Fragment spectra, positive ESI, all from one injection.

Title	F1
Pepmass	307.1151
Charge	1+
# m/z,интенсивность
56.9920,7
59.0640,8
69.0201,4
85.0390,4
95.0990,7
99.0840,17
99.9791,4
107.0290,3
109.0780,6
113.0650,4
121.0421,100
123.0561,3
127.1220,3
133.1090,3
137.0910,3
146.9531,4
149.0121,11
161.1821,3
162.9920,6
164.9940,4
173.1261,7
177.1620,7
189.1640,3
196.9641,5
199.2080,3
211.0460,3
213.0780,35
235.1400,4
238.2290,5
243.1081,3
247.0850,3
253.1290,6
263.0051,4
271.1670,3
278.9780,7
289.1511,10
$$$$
Ion formula probably C14H20NaO6+. This ion alone may not settle the call. Some main peaks are unassigned, so the spectrum may be mixed. Eluted at 3.2 min.

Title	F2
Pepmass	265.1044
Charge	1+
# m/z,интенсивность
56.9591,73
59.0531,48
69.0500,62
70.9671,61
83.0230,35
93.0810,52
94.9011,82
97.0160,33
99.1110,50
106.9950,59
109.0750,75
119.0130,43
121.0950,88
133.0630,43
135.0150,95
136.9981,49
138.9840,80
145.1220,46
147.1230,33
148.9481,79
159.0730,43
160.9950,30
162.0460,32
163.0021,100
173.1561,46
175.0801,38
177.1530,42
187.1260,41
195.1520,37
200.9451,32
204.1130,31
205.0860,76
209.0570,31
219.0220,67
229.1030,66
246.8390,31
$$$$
Unknown. Eluted at 3.2 min.

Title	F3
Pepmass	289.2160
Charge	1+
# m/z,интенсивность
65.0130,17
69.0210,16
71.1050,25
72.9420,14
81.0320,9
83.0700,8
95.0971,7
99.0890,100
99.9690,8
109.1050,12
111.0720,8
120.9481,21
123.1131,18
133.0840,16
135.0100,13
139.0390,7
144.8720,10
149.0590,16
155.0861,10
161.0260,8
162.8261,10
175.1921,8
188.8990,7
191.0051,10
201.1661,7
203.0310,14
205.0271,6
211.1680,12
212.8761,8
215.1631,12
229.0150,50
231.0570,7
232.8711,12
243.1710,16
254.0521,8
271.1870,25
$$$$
Precursor loses C6H6 to 211.1680. Eluted at 3.2 min.

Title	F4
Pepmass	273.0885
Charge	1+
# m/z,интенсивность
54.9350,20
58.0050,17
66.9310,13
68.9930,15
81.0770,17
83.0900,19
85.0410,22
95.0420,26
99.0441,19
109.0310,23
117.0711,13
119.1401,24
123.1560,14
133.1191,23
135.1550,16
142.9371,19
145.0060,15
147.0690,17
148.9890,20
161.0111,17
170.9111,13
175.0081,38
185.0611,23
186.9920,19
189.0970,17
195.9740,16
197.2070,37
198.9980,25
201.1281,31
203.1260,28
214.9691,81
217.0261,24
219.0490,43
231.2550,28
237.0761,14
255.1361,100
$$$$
Precursor loses C4H8 to 217.0261. Eluted at 3.3 min.

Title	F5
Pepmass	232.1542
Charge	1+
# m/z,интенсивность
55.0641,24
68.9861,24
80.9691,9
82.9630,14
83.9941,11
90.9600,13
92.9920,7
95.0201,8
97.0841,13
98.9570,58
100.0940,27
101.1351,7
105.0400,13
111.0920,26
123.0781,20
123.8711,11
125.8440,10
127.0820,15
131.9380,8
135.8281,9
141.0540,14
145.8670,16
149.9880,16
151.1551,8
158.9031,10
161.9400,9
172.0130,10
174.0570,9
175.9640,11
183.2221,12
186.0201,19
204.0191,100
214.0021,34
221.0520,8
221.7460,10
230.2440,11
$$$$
Ion formula probably C11H22NO4+. Some main peaks are unassigned, so the spectrum may be mixed. Eluted at 3.3 min.

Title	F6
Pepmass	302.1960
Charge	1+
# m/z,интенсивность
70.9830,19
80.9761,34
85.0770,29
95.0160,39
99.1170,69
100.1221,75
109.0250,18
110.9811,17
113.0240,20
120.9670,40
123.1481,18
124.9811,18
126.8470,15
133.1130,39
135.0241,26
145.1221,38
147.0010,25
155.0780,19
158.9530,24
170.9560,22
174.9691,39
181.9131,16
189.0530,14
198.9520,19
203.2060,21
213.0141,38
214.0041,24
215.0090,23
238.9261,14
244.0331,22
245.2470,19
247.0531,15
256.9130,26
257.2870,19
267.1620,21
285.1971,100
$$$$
Precursor loses C8H13NO5 to 99.1170. Fragments: 145.1221 C8H17O2+, 99.1170 C7H15+. Ion formula probably C15H28NO5+. Some main peaks are unassigned, so the spectrum may be mixed. Eluted at 3.3 min.

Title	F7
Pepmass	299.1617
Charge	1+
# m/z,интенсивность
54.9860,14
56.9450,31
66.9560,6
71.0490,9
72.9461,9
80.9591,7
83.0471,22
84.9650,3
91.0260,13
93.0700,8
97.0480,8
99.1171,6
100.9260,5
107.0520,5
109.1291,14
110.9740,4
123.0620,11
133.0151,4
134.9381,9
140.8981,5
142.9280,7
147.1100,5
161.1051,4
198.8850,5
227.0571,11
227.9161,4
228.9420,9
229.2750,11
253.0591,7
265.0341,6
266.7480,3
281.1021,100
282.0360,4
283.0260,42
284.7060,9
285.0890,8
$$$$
Ion formula probably C17H24NaO3+. This ion alone may not settle the call. Eluted at 3.3 min.

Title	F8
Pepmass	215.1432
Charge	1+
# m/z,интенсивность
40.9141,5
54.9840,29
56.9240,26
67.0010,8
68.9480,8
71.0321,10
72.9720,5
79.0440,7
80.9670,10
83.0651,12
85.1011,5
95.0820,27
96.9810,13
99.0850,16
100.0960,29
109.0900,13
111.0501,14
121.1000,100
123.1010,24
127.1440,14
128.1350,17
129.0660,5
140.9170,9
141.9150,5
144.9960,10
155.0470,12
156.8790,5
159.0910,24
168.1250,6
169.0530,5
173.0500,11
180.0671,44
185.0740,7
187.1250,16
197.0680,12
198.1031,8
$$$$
Ion formula probably C15H19O+. Some main peaks are unassigned, so the spectrum may be mixed. Eluted at 3.3 min.

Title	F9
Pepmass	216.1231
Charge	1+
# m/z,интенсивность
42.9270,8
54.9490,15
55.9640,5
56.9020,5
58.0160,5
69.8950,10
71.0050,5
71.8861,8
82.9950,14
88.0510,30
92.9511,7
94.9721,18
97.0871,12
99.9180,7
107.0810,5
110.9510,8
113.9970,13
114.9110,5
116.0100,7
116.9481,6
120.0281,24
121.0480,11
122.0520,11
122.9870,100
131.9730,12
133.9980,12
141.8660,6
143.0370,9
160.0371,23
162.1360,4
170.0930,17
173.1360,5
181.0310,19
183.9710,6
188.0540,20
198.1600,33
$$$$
Ion formula probably C10H18NO4+. Eluted at 3.3 min.

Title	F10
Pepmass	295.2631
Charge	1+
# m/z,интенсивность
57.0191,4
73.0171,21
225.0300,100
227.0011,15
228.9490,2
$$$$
Ion formula probably C19H35O2+. This ion alone may not settle the call. Some main peaks are unassigned, so the spectrum may be mixed. Eluted at 3.3 min.

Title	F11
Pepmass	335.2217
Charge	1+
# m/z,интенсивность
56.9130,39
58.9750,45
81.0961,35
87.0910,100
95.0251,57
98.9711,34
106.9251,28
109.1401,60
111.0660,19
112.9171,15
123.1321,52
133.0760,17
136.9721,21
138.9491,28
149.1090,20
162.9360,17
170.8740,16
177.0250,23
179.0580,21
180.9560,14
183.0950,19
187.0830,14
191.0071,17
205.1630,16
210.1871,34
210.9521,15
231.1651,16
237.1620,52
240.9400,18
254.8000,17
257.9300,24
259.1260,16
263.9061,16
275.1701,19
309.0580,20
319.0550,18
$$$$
Ion formula probably C20H31O4+. Some main peaks are unassigned, so the spectrum may be mixed. Eluted at 3.3 min.

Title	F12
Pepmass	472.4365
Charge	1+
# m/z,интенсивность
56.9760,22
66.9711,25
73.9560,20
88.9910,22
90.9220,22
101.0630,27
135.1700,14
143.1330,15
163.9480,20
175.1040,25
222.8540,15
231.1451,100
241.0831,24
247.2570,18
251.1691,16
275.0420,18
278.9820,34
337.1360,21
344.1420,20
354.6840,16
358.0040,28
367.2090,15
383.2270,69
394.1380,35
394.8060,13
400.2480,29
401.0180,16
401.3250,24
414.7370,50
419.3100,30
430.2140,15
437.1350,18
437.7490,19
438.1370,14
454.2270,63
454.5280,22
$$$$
Ion formula probably C28H58NO4+. Some main peaks are unassigned, so the spectrum may be mixed. Eluted at 3.3 min.

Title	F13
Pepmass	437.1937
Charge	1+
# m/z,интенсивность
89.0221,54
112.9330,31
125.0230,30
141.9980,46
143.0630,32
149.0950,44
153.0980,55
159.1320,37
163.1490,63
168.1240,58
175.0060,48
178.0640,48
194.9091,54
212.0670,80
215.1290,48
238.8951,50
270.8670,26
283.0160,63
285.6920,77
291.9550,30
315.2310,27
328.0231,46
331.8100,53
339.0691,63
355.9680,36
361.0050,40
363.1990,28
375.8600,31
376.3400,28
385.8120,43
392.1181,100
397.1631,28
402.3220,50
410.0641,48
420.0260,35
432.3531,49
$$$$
Ion formula probably C24H30NaO6+. This ion alone may not settle the call. Some main peaks are unassigned, so the spectrum may be mixed. Eluted at 3.3 min.

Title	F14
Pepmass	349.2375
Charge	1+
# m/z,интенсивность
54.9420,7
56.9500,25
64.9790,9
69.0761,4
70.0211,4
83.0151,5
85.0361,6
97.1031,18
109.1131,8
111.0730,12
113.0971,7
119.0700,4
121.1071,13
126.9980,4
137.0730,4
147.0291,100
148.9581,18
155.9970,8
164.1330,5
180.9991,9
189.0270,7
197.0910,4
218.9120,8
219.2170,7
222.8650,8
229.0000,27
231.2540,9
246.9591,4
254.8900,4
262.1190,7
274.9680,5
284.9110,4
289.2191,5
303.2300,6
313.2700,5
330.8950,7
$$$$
Ion formula probably C21H33O4+. A better scan would help confirm this. Some main peaks are unassigned, so the spectrum may be mixed. Eluted at 3.3 min.

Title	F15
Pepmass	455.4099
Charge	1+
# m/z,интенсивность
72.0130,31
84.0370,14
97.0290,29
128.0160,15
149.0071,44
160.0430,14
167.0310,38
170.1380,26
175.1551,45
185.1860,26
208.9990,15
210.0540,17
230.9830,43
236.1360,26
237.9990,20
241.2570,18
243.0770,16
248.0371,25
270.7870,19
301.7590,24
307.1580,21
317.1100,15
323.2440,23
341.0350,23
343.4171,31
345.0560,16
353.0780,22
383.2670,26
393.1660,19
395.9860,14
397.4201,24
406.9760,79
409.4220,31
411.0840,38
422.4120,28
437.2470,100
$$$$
Ion formula probably C28H55O4+. This ion alone may not settle the call. Some main peaks are unassigned, so the spectrum may be mixed. Eluted at 3.3 min.

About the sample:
Organism: Homo sapiens
Instrument: Orbitrap Eclipse
Preparation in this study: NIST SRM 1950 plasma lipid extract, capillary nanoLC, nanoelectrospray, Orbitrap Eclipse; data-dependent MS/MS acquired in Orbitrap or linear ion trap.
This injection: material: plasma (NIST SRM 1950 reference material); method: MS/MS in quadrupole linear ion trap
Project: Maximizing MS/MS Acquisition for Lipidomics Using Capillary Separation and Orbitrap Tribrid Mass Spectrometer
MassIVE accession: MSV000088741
